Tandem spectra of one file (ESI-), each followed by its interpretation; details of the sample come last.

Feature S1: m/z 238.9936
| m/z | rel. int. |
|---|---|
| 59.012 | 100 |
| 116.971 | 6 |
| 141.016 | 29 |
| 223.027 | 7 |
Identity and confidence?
Probably not a sample metabolite as such: salt cluster ion, C4H9O8PNa-. Estimated probability 0.97. It comes off at 0.3 min. Energy setting: 32.5.

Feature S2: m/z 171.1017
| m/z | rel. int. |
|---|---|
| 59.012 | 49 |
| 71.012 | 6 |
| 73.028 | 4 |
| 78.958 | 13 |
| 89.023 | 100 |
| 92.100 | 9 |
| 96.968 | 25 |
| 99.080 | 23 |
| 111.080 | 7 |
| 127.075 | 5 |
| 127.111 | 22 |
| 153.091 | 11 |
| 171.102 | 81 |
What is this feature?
C9H15O3-; most likely C9H16O3 as [M-H]-. No structure assigned. It comes off at 0.3 min. Energy setting: 32.5.

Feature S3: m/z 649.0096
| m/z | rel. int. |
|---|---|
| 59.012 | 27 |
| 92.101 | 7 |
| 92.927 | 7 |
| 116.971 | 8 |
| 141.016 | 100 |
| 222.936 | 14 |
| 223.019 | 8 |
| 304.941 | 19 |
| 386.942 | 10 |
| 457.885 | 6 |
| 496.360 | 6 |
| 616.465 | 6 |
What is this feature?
Probably not a sample metabolite as such: salt cluster ion, C16H24O16Na6K-. Estimated probability 0.71. It comes off at 0.3 min. Energy setting: 32.5.

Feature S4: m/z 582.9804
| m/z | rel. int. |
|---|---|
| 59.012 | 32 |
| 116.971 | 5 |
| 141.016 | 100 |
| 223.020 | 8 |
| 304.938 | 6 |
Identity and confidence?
Probably not a sample metabolite as such: salt cluster ion, C12H21O16PNa4K-. Estimated probability 0.52. It comes off at 0.3 min. Energy setting: 32.5.

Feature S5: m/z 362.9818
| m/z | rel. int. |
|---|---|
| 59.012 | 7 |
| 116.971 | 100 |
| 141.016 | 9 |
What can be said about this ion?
Probably not a sample metabolite as such: salt cluster ion, C8H12O8ClNa4-. Estimated probability 0.97. It comes off at 0.3 min. Energy setting: 32.5.

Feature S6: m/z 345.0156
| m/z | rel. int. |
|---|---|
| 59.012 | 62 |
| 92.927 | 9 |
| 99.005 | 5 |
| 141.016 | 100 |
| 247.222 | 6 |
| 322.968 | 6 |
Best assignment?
Probably not a sample metabolite as such: salt cluster ion, C8H13O9Na4-. Estimated probability 0.91. It comes off at 0.3 min. Energy setting: 32.5.

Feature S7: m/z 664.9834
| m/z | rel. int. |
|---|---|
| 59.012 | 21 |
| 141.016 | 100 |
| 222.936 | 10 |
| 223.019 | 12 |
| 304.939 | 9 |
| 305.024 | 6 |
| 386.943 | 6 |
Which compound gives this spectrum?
Probably not a sample metabolite as such: salt cluster ion, C16H24O16Na5K2-. Estimated probability 0.86. It comes off at 0.3 min. Energy setting: 32.5.

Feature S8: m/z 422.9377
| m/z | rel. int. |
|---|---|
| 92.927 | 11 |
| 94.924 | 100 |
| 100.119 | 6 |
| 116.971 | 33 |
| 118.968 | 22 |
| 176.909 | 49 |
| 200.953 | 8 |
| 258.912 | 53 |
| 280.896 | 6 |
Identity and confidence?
Likely inorganic or metal-containing ion. Estimated probability 0.80. It comes off at 0.3 min. Energy setting: 32.5.

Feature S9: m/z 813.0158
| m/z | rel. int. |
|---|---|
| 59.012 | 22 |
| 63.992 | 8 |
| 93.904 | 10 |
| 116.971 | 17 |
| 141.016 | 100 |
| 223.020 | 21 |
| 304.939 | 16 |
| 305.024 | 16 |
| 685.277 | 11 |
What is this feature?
Probably not a sample metabolite as such: salt cluster ion, C20H30O20Na8K-. Estimated probability 0.54. It comes off at 0.3 min. Energy setting: 32.5.

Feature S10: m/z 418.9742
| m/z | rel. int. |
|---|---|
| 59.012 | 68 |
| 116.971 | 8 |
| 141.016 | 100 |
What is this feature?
Probably not a sample metabolite as such: salt cluster ion, C10H15O10Na2K2-. This scan alone may not settle the call. Estimated probability 0.88. It comes off at 0.3 min. Energy setting: 32.5.

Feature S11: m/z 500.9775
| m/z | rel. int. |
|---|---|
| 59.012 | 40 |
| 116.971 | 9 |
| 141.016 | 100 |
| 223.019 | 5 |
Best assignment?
Probably not a sample metabolite as such: salt cluster ion, C12H18O12Na3K2-. Estimated probability 0.81. It comes off at 0.3 min. Energy setting: 32.5.

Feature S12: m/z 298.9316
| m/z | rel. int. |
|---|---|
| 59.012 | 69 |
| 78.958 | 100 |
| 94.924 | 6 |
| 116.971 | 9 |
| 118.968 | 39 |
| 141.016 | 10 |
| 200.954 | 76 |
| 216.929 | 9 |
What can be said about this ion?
Likely inorganic or metal-containing ion. Estimated probability 0.80. It comes off at 0.3 min. Energy setting: 32.5.

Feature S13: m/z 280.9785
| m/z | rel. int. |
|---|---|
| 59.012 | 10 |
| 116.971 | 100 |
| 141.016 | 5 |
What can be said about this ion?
Probably not a sample metabolite as such: salt cluster ion, C6H9O6ClNa3-. Estimated probability 0.95. It comes off at 0.3 min. Energy setting: 32.5.

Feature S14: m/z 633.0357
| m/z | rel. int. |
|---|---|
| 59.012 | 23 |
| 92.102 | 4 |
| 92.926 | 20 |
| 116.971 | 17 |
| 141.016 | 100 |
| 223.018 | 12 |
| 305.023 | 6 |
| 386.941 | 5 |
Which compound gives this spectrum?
Probably not a sample metabolite as such: salt cluster ion, C16H24O16Na7-. Estimated probability 0.83. It comes off at 0.3 min. Energy setting: 32.5.

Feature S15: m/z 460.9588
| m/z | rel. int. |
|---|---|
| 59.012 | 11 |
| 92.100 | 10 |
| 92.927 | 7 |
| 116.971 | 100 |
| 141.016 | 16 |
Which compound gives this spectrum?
Likely inorganic or metal-containing ion. Estimated probability 0.80. It comes off at 0.3 min. Energy setting: 32.5.

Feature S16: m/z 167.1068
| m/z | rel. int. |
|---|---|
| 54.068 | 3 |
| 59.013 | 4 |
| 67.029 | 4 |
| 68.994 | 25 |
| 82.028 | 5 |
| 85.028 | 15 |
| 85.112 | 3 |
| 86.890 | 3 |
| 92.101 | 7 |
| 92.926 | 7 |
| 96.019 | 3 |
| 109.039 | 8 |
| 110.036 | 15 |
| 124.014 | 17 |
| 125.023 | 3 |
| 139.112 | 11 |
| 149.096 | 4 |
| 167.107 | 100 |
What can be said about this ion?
Tentative composition C10H15O2-. It comes off at 0.3 min. Energy setting: 32.5.

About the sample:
Organism or sample type: Homo sapiens
MS platform: Thermo Q Exactive Orbitrap
Preparation in this study: 10 million reticulocytes extracted in cold MeOH:MeCN:H2O (5:3:2); UHPLC-MS on Thermo Q Exactive, positive and negative polarity, metabolomics and lipidomics; LipidSearch for lipids.
Sample metadata: method: lipidomics, negative mode; material: cultured CD34+-derived reticulocytes; extract: MeOH:MeCN:H2O (5:3:2)
Study: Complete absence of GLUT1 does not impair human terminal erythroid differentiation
